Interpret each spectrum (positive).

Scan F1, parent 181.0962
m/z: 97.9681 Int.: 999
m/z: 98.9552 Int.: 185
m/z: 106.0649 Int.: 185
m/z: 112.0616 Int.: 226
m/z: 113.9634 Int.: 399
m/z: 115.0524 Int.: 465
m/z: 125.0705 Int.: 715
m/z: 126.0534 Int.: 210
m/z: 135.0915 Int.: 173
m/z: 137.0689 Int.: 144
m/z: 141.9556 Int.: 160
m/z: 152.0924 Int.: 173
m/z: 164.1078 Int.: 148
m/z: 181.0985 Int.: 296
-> Ion formula probably C9H13N2O2+. This scan alone may not settle the call. Some main peaks are unassigned, so the spectrum may be mixed. Elutes at 172 s.

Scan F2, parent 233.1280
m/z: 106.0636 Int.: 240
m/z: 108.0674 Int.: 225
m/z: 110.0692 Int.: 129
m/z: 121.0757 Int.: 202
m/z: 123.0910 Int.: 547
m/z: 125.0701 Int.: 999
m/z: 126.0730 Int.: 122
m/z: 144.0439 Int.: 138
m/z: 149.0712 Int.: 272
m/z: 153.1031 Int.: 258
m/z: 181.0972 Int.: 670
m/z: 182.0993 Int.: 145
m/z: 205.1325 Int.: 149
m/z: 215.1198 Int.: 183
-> Ion formula probably C13H17N2O2+. This scan alone may not settle the call. Confidence 0.71. Elutes at 180 s.
Annotated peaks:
106.0636 = C7H8N+
121.0757 = C7H9N2+
123.0910 = C7H11N2+
125.0701 = C6H9N2O+
144.0439 = C9H6NO+ (loss of C4H11NO)
149.0712 = C8H9N2O+ (loss of C5H8O)
153.1031 = C8H13N2O+ (loss of C5H4O)
181.0972 = C9H13N2O2+ (loss of C4H4)
205.1325 = C12H17N2O+ (loss of CO)

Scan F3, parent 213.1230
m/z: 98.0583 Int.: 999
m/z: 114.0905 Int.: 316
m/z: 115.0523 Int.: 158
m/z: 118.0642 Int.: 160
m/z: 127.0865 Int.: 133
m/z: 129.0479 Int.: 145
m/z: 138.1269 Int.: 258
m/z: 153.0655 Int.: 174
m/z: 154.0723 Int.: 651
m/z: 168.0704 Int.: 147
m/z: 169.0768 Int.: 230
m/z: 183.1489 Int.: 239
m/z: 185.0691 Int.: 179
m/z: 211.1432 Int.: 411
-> Ion formula probably C10H17N2O3+. Confidence 0.58. Elutes at 196 s.
Annotated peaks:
98.0583 = C5H8NO+
114.0905 = C6H12NO+ (loss of C4H5NO2)
115.0523 = C9H7+ (loss of CH10N2O3)
118.0642 = C8H8N+ (loss of C2H9NO3)
127.0865 = C6H11N2O+ (loss of C4H6O2)
138.1269 = C9H16N+ (loss of CHNO3)
153.0655 = C7H9N2O2+ (loss of C3H8O)

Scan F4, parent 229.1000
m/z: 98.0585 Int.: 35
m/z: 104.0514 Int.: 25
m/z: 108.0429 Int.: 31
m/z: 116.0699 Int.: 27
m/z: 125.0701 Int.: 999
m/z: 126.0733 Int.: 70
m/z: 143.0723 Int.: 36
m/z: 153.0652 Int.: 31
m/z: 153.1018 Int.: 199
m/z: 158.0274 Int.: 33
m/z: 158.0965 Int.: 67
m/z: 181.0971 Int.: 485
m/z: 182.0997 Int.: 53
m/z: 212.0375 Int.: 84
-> Tentatively cyclo(methionylpropyl), CSCCC1NC(=O)C2CCCN2C1=O or a related isomer (C10H16N2O2S, [M+H]+). Confidence 0.56. Elutes at 197 s.
Annotated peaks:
125.0701 = C6H9N2O+
153.1018 = C8H13N2O+ (loss of C2H4OS)
181.0971 = C9H13N2O2+ (loss of CH4S)
Structure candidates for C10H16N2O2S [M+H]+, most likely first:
cyclo(methionylpropyl), CSCCC1NC(=O)C2CCCN2C1=O (56%)
other (44%)

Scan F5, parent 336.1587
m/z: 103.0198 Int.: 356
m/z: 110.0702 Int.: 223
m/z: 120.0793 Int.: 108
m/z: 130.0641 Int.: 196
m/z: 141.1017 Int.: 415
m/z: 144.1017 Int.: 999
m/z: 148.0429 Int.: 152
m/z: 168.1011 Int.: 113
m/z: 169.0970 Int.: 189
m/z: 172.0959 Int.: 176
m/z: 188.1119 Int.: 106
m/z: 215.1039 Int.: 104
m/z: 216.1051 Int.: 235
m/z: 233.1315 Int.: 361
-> Candidate ion formulas, none certain: C13H26N3O5S+ (score 0.19, explains 96%). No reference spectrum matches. Elutes at 193 s.

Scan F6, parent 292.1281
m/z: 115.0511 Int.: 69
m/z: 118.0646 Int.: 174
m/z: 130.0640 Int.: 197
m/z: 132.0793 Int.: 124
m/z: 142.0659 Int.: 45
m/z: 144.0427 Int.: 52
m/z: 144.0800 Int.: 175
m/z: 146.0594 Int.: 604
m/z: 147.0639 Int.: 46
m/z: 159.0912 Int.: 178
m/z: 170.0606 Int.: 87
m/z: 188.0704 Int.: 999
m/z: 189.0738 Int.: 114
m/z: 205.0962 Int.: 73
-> Tentatively NC(CO)C(=O)NC(Cc1c[nH]c2ccccc12)C(=O)O or a related isomer (C14H17N3O4, [M+H]+). Likely class: Carboxylic acids and derivatives. Confidence 0.66. Elutes at 192 s.
Annotated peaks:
115.0511 = C4H7N2O2+
118.0646 = C8H8N+
130.0640 = C9H8N+
132.0793 = C9H10N+
142.0659 = C10H8N+
144.0427 = C9H6NO+
144.0800 = C10H10N+
146.0594 = C9H8NO+
159.0912 = C10H11N2+
170.0606 = C11H8NO+
188.0704 = C11H10NO2+
205.0962 = C11H13N2O2+ (loss of C3H5NO2)
Structure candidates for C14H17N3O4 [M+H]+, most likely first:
NC(CO)C(=O)NC(Cc1c[nH]c2ccccc12)C(=O)O (66%)
other (34%)

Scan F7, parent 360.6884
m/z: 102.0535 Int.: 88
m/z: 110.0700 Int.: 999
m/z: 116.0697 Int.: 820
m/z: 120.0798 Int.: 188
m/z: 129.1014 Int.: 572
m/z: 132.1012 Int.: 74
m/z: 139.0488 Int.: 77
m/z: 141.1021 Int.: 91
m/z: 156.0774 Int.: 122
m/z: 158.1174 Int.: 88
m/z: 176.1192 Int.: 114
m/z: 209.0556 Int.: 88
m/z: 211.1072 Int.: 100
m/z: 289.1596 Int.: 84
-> Fragments with one fitting formula: 116.0697 C5H10NO2+, 102.0535 C4H8NO2+. No confident formula. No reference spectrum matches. Elutes at 200 s.

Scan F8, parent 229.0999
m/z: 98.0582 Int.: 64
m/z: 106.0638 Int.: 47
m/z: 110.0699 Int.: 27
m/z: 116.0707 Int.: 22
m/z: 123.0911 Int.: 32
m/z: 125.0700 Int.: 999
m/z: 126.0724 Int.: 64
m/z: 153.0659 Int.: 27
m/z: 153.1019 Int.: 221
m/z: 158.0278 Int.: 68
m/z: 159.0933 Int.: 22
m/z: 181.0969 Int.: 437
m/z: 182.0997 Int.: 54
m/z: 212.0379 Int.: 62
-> Tentatively cyclo(methionylpropyl), CSCCC1NC(=O)C2CCCN2C1=O or a related isomer (C10H16N2O2S, [M+H]+). Confidence 0.53. Elutes at 172 s.
Annotated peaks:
98.0582 = C5H8NO+
106.0638 = C7H8N+
125.0700 = C6H9N2O+
153.1019 = C8H13N2O+ (loss of C2H4OS)
158.0278 = C6H8NO2S+ (loss of C4H9N)
181.0969 = C9H13N2O2+ (loss of CH4S)
Structure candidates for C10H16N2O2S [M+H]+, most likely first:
cyclo(methionylpropyl), CSCCC1NC(=O)C2CCCN2C1=O (53%)
other (47%)

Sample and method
Species: Photorhabdus or Xenorhabdus
MS platform: impact
Preparation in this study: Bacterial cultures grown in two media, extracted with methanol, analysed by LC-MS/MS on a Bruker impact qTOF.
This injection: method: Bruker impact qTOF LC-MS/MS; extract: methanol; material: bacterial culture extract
Project: PhotoXeno Thai screen
Accession: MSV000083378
